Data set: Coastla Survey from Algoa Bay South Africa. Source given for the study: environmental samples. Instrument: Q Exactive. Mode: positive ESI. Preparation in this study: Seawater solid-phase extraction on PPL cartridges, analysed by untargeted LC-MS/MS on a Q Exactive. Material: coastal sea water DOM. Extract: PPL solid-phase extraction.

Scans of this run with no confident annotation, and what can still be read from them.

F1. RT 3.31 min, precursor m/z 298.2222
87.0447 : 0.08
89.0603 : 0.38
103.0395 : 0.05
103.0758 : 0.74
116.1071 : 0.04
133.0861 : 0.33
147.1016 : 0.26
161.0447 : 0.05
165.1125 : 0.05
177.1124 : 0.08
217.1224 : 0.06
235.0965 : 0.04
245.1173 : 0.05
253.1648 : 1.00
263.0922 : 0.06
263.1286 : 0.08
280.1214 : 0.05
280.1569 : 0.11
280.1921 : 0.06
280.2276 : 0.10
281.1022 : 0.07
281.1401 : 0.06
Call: Likely formula C13H28O6 ([M+NH4]+, ion C13H32NO6+). Estimated probability 0.88.
Annotated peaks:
- m/z 87.0447 C4H7O2+
- m/z 89.0603 C4H9O2+
- m/z 103.0395 C4H7O3+
- m/z 103.0758 C5H11O2+
- m/z 147.1016 C7H15O3+
- m/z 165.1125 C7H17O4+
- m/z 253.1648 C11H25O6+

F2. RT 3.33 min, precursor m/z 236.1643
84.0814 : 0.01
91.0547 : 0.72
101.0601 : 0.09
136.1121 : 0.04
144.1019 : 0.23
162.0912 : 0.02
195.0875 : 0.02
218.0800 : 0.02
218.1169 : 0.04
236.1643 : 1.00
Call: Ion formula C14H22NO2+; adduct and structure open. Estimated probability 0.99.
Structure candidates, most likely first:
- benzyl-(4-methoxy-4-oxobutyl)-dimethylazanium, COC(=O)CCC[N+](C)(C)Cc1ccccc1 as [M]+, p=0.24
- 5-(1-phenylpropan-2-ylamino)pentanoic acid, CC(Cc1ccccc1)NCCCCC(=O)O as [M+H]+, p=0.05
- not listed, p=0.71
Annotated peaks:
- m/z 91.0547 C7H7+
- m/z 101.0601 C5H9O2+
- m/z 136.1121 C9H14N+
- m/z 144.1019 C7H14NO2+
- m/z 236.1643 C14H22NO2+ precursor

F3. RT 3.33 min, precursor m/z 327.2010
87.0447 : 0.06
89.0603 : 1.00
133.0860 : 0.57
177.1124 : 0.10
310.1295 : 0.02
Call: Tentatively heptaethylene glycol, OCCOCCOCCOCCOCCOCCOCCO or a related isomer (C14H30O8, [M+H]+). Estimated probability 0.68.
Structure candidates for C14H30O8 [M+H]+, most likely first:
- heptaethylene glycol, OCCOCCOCCOCCOCCOCCOCCO, p=0.13
- not listed, p=0.87
Annotated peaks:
- m/z 87.0447 C4H7O2+
- m/z 89.0603 C4H9O2+
- m/z 177.1124 C8H17O4+

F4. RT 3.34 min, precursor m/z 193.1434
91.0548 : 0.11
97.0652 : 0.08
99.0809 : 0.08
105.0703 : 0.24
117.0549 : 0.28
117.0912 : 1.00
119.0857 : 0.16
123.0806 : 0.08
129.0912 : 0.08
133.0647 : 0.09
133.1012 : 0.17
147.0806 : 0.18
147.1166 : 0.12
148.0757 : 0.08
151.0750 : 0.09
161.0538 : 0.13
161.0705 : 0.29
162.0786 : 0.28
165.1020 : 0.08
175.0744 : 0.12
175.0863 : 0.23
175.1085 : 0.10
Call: Formula candidates: C9H21O4+, score 0.74. If right, neutral C9H20O4, [M+H]+. If C9H21O4+: fragment formulas: 129.0912 C7H13O2+, 123.0806 C8H11O+, 117.0912 C6H13O2+, 105.0703 C8H9+, 99.0809 C6H11O+, 97.0652 C6H9O+, 91.0548 C7H7+.

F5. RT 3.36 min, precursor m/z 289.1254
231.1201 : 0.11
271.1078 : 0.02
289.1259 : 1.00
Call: Likely formula C11H22O7 ([M+Na]+, ion C11H22NaO7+). This ion alone may not settle the call. Estimated probability 0.79.
Annotated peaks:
- m/z 231.1201 C9H20NaO5+
- m/z 289.1259 C11H22NaO7+ precursor

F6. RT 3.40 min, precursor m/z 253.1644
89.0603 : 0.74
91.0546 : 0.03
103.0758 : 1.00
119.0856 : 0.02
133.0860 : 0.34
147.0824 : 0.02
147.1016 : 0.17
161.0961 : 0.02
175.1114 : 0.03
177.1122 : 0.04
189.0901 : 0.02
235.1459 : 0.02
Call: [M+H]+ of C11H24O6, probably 2,5,8,11,14-Pentaoxahexadecan-16-ol, COCCOCCOCCOCCOCCO. Likely class: Organooxygen compounds. Estimated probability 0.82.
Structure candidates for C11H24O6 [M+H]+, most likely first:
- 2,5,8,11,14-Pentaoxahexadecan-16-ol, COCCOCCOCCOCCOCCO, p=0.82
- not listed, p=0.18
Annotated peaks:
- m/z 89.0603 C4H9O2+
- m/z 103.0758 C5H11O2+ (piece *CCOCCOC)
- m/z 147.1016 C7H15O3+ (piece *CCOCCOCCOC)

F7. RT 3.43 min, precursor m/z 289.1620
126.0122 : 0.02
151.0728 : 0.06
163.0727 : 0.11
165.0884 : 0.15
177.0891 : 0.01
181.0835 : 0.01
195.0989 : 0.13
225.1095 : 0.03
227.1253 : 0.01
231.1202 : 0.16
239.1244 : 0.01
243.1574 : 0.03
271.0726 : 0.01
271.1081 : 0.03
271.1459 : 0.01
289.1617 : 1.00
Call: Tentatively COCN(CO)c1nc(N)nc(N(COC)COC)n1 or a related isomer (C10H20N6O4, [M+H]+). Estimated probability 0.50.
Structure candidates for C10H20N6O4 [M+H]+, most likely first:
- COCN(CO)c1nc(N)nc(N(COC)COC)n1, p=0.17
- COCNc1nc(NCOC)nc(N(CO)COC)n1, p=0.14
- not listed, p=0.69
Annotated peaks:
- m/z 177.0891 C7H9N6+
- m/z 195.0989 C7H11N6O+
- m/z 225.1095 C8H13N6O2+
- m/z 227.1253 C8H15N6O2+
- m/z 231.1202 C7H15N6O3+
- m/z 239.1244 C9H15N6O2+
- m/z 243.1574 C9H19N6O2+
- m/z 289.1617 C10H21N6O4+ precursor

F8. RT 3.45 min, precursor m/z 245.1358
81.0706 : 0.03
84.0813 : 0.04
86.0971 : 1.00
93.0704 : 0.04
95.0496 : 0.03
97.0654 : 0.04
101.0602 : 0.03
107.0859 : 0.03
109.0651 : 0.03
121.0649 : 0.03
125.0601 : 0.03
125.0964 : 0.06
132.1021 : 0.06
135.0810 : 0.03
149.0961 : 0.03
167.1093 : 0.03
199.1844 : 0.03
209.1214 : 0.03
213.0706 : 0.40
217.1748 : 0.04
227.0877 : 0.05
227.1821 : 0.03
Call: Unassigned.
